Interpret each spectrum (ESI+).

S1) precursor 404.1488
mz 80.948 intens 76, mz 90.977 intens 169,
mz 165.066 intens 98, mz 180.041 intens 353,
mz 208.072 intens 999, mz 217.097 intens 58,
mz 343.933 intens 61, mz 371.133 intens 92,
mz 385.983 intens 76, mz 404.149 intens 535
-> No confident formula. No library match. RT = 3.3 min

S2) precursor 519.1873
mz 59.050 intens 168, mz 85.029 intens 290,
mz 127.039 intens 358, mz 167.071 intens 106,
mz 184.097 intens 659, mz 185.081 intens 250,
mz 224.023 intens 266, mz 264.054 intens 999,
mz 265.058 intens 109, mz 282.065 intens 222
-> Fragments with one fitting formula: 127.039 C6H7O3+, 85.029 C4H5O2+, 59.050 C3H7O+. No confident formula. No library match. RT = 3.0 min

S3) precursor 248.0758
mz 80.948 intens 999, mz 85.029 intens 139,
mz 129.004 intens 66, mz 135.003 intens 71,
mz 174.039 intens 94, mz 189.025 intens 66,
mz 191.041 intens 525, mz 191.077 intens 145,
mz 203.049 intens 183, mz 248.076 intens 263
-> Composition C8H11N5NaO3+; not identified further. This ion alone may not settle the call. RT = 0.4 min

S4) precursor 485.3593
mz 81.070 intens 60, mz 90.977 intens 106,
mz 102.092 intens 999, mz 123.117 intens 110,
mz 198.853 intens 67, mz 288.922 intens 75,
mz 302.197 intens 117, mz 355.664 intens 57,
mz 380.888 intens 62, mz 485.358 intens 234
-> Fragments with one fitting formula: 123.117 C9H15+, 102.092 C5H12NO+, 81.070 C6H9+. Tentative formulas, best first: C26H49N2O6+ (score 0.27, explains 45%). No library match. RT = 2.0 min

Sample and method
Source: Homo sapiens
Acquired on: Q Exactive
Material: serum
Data set: U19 T1000 Serum Untargeted Metabolomics
Tags: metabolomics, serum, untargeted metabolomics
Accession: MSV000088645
